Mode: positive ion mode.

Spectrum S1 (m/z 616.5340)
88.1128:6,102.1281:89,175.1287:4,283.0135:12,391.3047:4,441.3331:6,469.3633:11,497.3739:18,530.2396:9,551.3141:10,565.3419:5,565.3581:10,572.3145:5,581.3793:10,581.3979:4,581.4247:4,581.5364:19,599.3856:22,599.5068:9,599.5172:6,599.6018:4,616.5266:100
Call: Losses from the precursor: NH3 to 599.5068. Low-mass fragments fit 102.1281 C6H16N+, 88.1128 C5H14N+. No formula scored well. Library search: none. Observed at 11.3 min.

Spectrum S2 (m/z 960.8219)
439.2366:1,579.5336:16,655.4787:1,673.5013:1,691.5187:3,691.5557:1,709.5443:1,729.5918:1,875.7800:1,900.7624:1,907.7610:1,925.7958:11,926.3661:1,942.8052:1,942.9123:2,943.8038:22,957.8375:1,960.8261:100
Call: Best ion formula, uncertain: C57H111NNaO8+. Another ion of the same compound would help confirm this. Observed at 10.9 min.

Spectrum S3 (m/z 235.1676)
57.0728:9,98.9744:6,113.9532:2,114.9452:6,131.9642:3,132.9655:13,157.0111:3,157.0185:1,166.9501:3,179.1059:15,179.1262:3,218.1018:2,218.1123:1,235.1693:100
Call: Best ion formula, uncertain: C15H23O2+. This spectrum alone may not be enough to confirm it. Observed at 10.7 min.

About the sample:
Material: lipid standards
Run type: standard
Method: reversed phase LC-QTOF
Dataset: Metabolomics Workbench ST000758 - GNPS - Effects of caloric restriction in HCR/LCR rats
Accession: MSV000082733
